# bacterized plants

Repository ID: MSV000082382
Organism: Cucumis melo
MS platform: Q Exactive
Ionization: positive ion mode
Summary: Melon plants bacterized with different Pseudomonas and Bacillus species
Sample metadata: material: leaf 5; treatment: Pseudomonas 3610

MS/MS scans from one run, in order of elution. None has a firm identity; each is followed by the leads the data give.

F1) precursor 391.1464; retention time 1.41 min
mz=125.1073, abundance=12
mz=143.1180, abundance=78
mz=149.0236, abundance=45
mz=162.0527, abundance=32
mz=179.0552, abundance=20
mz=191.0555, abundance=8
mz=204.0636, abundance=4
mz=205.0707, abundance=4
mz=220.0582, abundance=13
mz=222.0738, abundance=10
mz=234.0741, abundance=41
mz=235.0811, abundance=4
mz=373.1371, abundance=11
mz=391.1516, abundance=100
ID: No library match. Candidate ion formulas, none certain: C14H23N4O9+ (87% of fragment height). Top candidate: [M+H]+ of C14H22N4O9. If C14H23N4O9+: main product ions: 235.0811 C9H15O7+, 205.0707 C8H13O6+, 191.0555 C7H11O6+, 179.0552 C6H11O6+, 149.0236 C8H5O3+, 143.1180 C7H15N2O+, 125.1073 C7H13N2+.

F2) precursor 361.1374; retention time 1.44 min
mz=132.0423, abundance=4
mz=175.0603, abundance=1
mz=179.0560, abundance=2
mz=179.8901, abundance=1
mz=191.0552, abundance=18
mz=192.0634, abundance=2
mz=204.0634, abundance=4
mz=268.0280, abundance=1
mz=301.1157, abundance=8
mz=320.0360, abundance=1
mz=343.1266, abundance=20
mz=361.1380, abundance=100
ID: C16H22N2NaO6+; most likely C16H22N2O6 as [M+Na]+. No structure assigned. Another ion of the same compound would help confirm this. Confidence 0.84.
Assigned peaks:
132.0423: C6H7NNaO+
175.0603: C7H11O5+
179.0560: C6H11O6+
191.0552: C7H11O6+
192.0634: C8H11NNaO3+
204.0634: C9H11NNaO3+
301.1157: C14H18N2NaO4+
343.1266: C16H20N2NaO5+
361.1380: C16H22N2NaO6+ precursor

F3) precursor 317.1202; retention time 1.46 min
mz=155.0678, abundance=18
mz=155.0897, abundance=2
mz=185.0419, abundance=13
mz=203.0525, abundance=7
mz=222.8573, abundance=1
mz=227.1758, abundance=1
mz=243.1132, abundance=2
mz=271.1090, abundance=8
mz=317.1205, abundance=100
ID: C12H22NaO8+; most likely C12H22O8 as [M+Na]+. No structure assigned. Confidence 0.75.
Assigned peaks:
155.0678: C6H12NaO3+
185.0419: C6H10NaO5+
203.0525: C6H12NaO6+
317.1205: C12H22NaO8+ precursor

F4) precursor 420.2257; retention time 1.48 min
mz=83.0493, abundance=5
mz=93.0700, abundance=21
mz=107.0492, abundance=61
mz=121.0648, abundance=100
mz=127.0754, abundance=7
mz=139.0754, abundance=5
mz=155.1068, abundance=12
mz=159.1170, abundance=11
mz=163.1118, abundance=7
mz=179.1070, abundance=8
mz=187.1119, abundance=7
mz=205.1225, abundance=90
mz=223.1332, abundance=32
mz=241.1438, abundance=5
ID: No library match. No confident formula. Small ions: 163.1118 C11H15O+, 159.1170 C12H15+, 155.1068 C9H15O2+, 127.0754 C7H11O2+, 121.0648 C8H9O+, 107.0492 C7H7O+, 93.0700 C7H9+.

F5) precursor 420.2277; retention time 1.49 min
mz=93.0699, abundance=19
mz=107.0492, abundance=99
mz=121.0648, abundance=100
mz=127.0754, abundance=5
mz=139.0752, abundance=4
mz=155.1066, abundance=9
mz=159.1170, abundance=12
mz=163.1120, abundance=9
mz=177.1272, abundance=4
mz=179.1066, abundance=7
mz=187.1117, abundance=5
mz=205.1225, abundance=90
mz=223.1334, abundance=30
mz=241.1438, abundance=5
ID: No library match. No confident formula. Small ions: 163.1120 C11H15O+, 159.1170 C12H15+, 155.1066 C9H15O2+, 127.0754 C7H11O2+, 121.0648 C8H9O+, 107.0492 C7H7O+, 93.0699 C7H9+.

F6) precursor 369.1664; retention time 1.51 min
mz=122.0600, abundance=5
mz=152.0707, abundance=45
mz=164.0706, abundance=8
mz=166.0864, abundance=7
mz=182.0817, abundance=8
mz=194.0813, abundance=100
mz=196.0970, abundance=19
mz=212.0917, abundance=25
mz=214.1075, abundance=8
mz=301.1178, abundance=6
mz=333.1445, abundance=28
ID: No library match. Candidate ion formulas, none certain: C17H25N2O7+ (90% of fragment height). Top candidate: [M+H]+ of C17H24N2O7. If C17H25N2O7+: assigned ions: 333.1445 C17H21N2O5+, 301.1178 C16H17N2O4+, 214.1075 C10H16NO4+, 212.0917 C10H14NO4+, 196.0970 C10H14NO3+, 194.0813 C10H12NO3+, 182.0817 C9H12NO3+, 166.0864 C9H12NO2+, 164.0706 C9H10NO2+, 152.0707 C8H10NO2+, 122.0600 C7H8NO+. Losses from the precursor: 2 H2O to 333.1445.

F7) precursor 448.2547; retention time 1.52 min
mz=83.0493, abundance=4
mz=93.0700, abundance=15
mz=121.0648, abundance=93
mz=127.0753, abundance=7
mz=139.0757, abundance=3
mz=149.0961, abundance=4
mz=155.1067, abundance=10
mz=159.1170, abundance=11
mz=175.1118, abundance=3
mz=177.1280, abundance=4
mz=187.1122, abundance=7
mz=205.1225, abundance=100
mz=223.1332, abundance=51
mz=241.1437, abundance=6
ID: Ion formula probably C21H38NO9+. Confidence 0.60.
Assigned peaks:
93.0700: C7H9+
121.0648: C8H9O+
127.0753: C7H11O2+
155.1067: C9H15O2+
159.1170: C12H15+
187.1122: C13H15O+
205.1225: C13H17O2+
223.1332: C13H19O3+
241.1437: C13H21O4+

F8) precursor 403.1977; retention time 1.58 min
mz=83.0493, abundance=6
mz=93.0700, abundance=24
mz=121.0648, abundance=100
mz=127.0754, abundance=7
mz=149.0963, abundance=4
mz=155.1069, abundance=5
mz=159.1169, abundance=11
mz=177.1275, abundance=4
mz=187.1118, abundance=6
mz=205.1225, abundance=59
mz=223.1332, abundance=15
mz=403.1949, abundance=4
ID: C19H31O9+; most likely C19H30O9 as [M+H]+. No structure assigned. Confidence 0.84.
Assigned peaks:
83.0493: C5H7O+
93.0700: C7H9+
121.0648: C8H9O+
127.0754: C7H11O2+
149.0963: C10H13O+
155.1069: C9H15O2+
159.1169: C12H15+
177.1275: C12H17O+
187.1118: C13H15O+
205.1225: C13H17O2+
223.1332: C13H19O3+
403.1949: C19H31O9+ precursor

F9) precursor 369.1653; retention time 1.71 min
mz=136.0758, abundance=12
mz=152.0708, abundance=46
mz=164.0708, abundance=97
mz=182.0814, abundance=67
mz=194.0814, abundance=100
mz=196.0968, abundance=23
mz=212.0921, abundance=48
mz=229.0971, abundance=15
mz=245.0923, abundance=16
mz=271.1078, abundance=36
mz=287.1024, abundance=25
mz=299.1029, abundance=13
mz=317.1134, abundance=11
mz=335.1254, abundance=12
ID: Ion formula probably C17H25N2O7+. Another ion of the same compound would help confirm this. Confidence 0.71.
Assigned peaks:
136.0758: C8H10NO+
152.0708: C8H10NO2+
164.0708: C9H10NO2+
182.0814: C9H12NO3+
194.0814: C10H12NO3+
196.0968: C10H14NO3+
212.0921: C10H14NO4+
271.1078: C15H15N2O3+
287.1024: C15H15N2O4+
299.1029: C16H15N2O4+
317.1134: C16H17N2O5+

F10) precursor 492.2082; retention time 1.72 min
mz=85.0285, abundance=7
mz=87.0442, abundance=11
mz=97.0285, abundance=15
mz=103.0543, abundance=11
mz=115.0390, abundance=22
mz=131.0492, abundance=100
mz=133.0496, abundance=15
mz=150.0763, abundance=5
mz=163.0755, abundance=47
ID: Tentatively COc1cc(C=CCO)ccc1OC1OC(COC2OCC(O)(CO)C2O)C(O)C(O)C1O or a related isomer (C21H30O12, [M+NH4]+). Confidence 0.52.
Possible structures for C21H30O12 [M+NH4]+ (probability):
6% COc1cc(C=CCO)ccc1OC1OC(CO)C(O)C(OC2OCC(O)(CO)C2O)C1O
4% COc1cc(C=CCOC2OC(COC3OCC(O)(CO)C3O)C(O)C(O)C2O)ccc1O
4% COc1cc(C=CCO)ccc1OC1OC(COC2OCC(O)(CO)C2O)C(O)C(O)C1O
86% something else
Assigned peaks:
85.0285: C4H5O2+
87.0442: C4H7O2+
97.0285: C5H5O2+
103.0543: C8H7+
115.0390: C5H7O3+
131.0492: C9H7O+
133.0496: C5H9O4+
150.0763: C5H12NO4+
163.0755: C10H11O2+

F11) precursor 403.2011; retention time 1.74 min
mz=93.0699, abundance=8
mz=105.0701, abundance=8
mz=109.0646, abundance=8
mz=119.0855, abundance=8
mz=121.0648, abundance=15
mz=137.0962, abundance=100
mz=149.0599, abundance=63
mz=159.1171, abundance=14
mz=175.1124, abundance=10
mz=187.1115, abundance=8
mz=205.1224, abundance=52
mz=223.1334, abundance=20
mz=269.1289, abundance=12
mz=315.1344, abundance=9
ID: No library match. Candidate ion formulas, none certain: C17H31N4O5S+ (89% of fragment height). Small ions: 159.1171 C12H15+, 137.0962 C9H13O+, 121.0648 C8H9O+, 119.0855 C9H11+, 109.0646 C7H9O+, 105.0701 C8H9+, 93.0699 C7H9+.

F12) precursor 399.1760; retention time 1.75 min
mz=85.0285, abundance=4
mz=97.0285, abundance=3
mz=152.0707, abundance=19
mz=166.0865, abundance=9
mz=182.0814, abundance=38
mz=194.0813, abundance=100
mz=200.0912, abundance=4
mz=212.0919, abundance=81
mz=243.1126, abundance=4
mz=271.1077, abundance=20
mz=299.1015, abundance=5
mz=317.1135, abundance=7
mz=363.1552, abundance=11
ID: Ion formula probably C18H27N2O8+. Confidence 0.84.
Assigned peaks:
85.0285: C4H5O2+
152.0707: C8H10NO2+
166.0865: C9H12NO2+
182.0814: C9H12NO3+
194.0813: C10H12NO3+
200.0912: C9H14NO4+
212.0919: C10H14NO4+
271.1077: C15H15N2O3+
317.1135: C16H17N2O5+
363.1552: C18H23N2O6+

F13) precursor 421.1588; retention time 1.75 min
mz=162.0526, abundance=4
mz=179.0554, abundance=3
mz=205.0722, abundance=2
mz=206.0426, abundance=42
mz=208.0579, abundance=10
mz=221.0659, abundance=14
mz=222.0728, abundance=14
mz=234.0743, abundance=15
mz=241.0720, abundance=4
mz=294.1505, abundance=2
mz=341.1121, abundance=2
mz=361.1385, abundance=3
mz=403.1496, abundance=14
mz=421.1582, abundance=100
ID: Ion formula probably C18H26N2NaO8+. Confidence 0.60.
Assigned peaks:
162.0526: C7H9NNaO2+
179.0554: C6H11O6+
206.0426: C8H9NNaO4+
208.0579: C8H11NNaO4+
221.0659: C8H13O7+
234.0743: C10H13NNaO4+
421.1582: C18H26N2NaO8+ precursor

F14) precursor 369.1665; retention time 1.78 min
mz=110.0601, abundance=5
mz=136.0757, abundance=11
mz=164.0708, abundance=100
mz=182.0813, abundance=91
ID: Ion formula probably C17H25N2O7+. Another ion of the same compound would help confirm this. Confidence 0.89.
Assigned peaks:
110.0601: C6H8NO+
136.0757: C8H10NO+
164.0708: C9H10NO2+
182.0813: C9H12NO3+

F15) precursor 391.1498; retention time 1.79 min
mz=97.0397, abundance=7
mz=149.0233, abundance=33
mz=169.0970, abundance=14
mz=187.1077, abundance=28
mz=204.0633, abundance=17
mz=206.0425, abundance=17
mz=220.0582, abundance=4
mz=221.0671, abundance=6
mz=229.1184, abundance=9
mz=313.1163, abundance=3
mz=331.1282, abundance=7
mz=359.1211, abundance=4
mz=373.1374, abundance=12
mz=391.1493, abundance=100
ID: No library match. Candidate ion formulas, none certain: C19H23N2O7+ (70% of fragment height). Top candidate: [M+H]+ of C19H22N2O7. If C19H23N2O7+: fragments: 331.1282 C17H19N2O5+, 229.1184 C10H17N2O4+, 187.1077 C8H15N2O3+, 169.0970 C8H13N2O2+, 149.0233 C8H5O3+, 97.0397 C4H5N2O+. Losses from the precursor: C2H4O2 to 331.1282.

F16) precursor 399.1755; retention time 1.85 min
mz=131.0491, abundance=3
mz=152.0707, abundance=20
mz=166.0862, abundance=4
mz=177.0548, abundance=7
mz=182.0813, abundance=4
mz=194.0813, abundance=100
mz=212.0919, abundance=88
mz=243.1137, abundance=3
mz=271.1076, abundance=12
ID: C18H27N2O8+; most likely C18H26N2O8 as [M+H]+. No structure assigned. Confidence 0.74.
Assigned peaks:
152.0707: C8H10NO2+
166.0862: C9H12NO2+
177.0548: C10H9O3+
194.0813: C10H12NO3+
212.0919: C10H14NO4+
271.1076: C15H15N2O3+

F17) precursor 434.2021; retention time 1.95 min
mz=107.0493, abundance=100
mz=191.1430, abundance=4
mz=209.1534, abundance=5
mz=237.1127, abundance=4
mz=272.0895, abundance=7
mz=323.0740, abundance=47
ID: Tentatively COc1cc(C=CCO)ccc1OC(CO)COC1OC(CO)C(O)C(O)C1O or a related isomer (C19H28O10, [M+NH4]+). This scan alone may not settle the call. Confidence 0.51.
Possible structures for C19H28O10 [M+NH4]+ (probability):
26% COc1cc(C=CCO)ccc1OC(CO)COC1OC(CO)C(O)C(O)C1O
12% COc1cc(C=CCOC(CO)COC2OC(CO)C(O)C(O)C2O)ccc1O
62% something else
Assigned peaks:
107.0493: C7H7O+
191.1430: C13H19O+
209.1534: C13H21O2+
237.1127: C13H17O4+

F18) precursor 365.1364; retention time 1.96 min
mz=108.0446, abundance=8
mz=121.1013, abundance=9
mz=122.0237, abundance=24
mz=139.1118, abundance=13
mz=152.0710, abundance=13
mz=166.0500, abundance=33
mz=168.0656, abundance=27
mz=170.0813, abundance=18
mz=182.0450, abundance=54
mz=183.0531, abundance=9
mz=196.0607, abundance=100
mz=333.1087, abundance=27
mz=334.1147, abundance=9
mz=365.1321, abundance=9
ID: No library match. No confident formula. Small ions: 170.0813 C8H12NO3+, 168.0656 C8H10NO3+, 152.0710 C8H10NO2+, 139.1118 C9H15O+, 121.1013 C9H13+, 108.0446 C6H6NO+.

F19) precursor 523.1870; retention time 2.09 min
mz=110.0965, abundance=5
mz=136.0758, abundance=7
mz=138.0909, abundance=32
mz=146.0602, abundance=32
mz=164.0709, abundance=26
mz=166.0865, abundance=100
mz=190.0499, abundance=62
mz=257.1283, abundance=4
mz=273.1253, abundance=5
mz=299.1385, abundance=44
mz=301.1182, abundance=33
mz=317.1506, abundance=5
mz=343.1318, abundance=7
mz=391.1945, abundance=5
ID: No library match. No confident formula. Small ions: 166.0865 C9H12NO2+, 136.0758 C8H10NO+.

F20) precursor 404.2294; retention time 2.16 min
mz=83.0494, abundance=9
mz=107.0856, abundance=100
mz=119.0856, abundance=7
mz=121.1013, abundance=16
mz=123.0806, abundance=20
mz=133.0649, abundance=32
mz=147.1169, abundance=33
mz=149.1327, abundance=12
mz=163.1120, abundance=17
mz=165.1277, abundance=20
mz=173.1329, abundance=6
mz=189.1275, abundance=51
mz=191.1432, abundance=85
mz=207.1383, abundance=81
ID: C19H34NO8+; most likely C19H30O8 as [M+NH4]+. No structure assigned. Confidence 0.81.
Assigned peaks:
83.0494: C5H7O+
107.0856: C8H11+
119.0856: C9H11+
121.1013: C9H13+
123.0806: C8H11O+
133.0649: C9H9O+
147.1169: C11H15+
149.1327: C11H17+
163.1120: C11H15O+
165.1277: C11H17O+
173.1329: C13H17+
189.1275: C13H17O+
191.1432: C13H19O+
207.1383: C13H19O2+

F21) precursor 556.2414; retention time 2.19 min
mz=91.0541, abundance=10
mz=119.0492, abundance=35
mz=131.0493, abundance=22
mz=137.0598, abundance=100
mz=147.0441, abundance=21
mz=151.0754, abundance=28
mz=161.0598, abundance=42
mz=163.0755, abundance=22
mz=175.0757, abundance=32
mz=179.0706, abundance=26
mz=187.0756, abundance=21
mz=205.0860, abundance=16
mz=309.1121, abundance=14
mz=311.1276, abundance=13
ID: Tentatively COc1cc(C(OC2OC(CO)C(O)C(O)C2O)C(CO)Oc2ccc(C=CCO)cc2OC)ccc1O or a related isomer (C26H34O12, [M+NH4]+). Confidence 0.53.
Possible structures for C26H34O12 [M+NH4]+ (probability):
30% Citrusin A, COc1cc(C=CCO)ccc1OC(CO)C(O)c1ccc(OC2OC(CO)C(O)C(O)C2O)c(OC)c1
13% COc1ccc(C(OC2OC(CO)C(O)C(O)C2O)C(CO)Oc2ccc(C=CCO)cc2OC)cc1O
11% COc1cc(C(OC2OC(CO)C(O)C(O)C2O)C(CO)Oc2ccc(C=CCO)cc2OC)ccc1O
7% COc1cc(C(O)C(CO)Oc2ccc(C=CCOC3OC(CO)C(O)C(O)C3O)cc2OC)ccc1O
7% COc1cc(C(O)C(COC2OC(CO)C(O)C(O)C2O)Oc2ccc(C=CCO)cc2OC)ccc1O
32% something else
Assigned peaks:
91.0541: C7H7+
119.0492: C8H7O+
131.0493: C9H7O+
137.0598: C8H9O2+
147.0441: C9H7O2+
151.0754: C9H11O2+
161.0598: C10H9O2+
163.0755: C10H11O2+
175.0757: C11H11O2+
179.0706: C10H11O3+
187.0756: C12H11O2+
205.0860: C12H13O3+

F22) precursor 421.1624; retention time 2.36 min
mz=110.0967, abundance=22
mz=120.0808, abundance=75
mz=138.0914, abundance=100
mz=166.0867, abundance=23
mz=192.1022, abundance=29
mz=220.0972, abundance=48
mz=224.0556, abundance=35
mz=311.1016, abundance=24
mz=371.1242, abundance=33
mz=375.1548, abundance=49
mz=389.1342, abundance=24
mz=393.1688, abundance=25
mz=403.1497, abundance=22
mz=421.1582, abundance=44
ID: Ion formula probably C20H25N2O8+. This scan alone may not settle the call. Confidence 0.66.
Assigned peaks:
110.0967: C7H12N+
120.0808: C8H10N+
138.0914: C8H12NO+
166.0867: C9H12NO2+
192.1022: C11H14NO2+
220.0972: C12H14NO3+
224.0556: C10H10NO5+
371.1242: C19H19N2O6+
375.1548: C19H23N2O6+
389.1342: C19H21N2O7+
403.1497: C20H23N2O7+
421.1582: C20H25N2O8+ precursor

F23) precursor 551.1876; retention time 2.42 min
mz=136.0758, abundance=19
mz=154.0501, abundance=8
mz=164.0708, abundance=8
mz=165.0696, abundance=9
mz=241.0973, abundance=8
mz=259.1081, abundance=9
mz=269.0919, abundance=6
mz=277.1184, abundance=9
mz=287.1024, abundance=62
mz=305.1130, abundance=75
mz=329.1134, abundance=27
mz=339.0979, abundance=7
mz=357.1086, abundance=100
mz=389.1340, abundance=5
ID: C25H31N2O12+; most likely C25H30N2O12 as [M+H]+. No structure assigned. Confidence 0.86.
Assigned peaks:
136.0758: C8H10NO+
154.0501: C7H8NO3+
164.0708: C9H10NO2+
165.0696: C13H9+
241.0973: C14H13N2O2+
259.1081: C14H15N2O3+
269.0919: C15H13N2O3+
277.1184: C14H17N2O4+
287.1024: C15H15N2O4+
305.1130: C15H17N2O5+
329.1134: C17H17N2O5+
339.0979: C18H15N2O5+
357.1086: C18H17N2O6+
389.1340: C19H21N2O7+

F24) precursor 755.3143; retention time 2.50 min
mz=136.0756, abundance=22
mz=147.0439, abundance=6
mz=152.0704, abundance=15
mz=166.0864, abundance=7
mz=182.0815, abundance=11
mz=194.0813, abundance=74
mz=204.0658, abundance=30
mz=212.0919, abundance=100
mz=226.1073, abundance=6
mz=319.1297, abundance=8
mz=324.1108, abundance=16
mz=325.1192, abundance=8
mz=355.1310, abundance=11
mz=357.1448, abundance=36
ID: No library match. No confident formula. Small ions: 166.0864 C9H12NO2+, 152.0704 C8H10NO2+, 136.0756 C8H10NO+. Possible markers: 136.0756 (tyrosine immonium).

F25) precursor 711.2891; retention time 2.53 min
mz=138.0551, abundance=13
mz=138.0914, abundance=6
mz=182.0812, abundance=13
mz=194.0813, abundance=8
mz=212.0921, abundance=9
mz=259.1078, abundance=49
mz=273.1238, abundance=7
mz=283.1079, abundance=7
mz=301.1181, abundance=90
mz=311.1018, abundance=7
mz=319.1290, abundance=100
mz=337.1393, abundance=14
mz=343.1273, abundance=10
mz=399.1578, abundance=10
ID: Ion formula probably C35H43N4O12+. Another ion of the same compound would help confirm this. Confidence 0.56.
Assigned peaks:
138.0551: C7H8NO2+
138.0914: C8H12NO+
182.0812: C9H12NO3+
194.0813: C10H12NO3+
212.0921: C10H14NO4+
259.1078: C14H15N2O3+
273.1238: C15H17N2O3+
283.1079: C16H15N2O3+
301.1181: C16H17N2O4+
319.1290: C16H19N2O5+
337.1393: C16H21N2O6+

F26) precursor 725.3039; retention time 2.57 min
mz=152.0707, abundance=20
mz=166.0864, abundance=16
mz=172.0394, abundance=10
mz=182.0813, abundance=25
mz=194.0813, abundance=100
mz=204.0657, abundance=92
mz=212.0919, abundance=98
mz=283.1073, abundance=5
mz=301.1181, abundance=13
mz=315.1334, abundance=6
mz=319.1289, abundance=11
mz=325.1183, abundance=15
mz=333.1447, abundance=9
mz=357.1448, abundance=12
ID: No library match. Candidate ion formulas, none certain: C36H45N4O12+ (98% of fragment height). Small ions: 166.0864 C9H12NO2+, 152.0707 C8H10NO2+.

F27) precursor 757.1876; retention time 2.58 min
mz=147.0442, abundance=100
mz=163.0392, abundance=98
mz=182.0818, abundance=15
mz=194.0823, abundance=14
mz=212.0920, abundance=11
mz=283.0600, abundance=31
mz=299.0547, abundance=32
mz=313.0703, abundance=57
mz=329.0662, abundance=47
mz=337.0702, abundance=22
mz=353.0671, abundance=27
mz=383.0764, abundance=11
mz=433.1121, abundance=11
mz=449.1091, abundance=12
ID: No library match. No confident formula.

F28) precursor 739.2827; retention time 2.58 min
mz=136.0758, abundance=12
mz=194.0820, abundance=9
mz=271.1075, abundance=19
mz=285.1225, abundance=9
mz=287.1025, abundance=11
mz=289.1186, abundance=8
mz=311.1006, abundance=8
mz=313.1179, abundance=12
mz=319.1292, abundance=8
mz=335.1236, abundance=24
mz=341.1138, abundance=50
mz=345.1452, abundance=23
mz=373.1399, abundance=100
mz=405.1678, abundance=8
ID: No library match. No confident formula. Small ions: 136.0758 C8H10NO+.

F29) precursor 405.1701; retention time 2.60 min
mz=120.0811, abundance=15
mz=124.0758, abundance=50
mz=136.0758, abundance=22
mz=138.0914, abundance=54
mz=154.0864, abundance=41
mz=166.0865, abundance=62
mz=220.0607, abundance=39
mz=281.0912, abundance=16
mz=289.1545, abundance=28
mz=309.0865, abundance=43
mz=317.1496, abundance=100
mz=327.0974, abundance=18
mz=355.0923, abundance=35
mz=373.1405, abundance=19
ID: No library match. No confident formula. Small ions: 166.0865 C9H12NO2+, 154.0864 C8H12NO2+, 138.0914 C8H12NO+, 136.0758 C8H10NO+, 124.0758 C7H10NO+, 120.0811 C8H10N+. Possible markers: 136.0758 (tyrosine immonium).
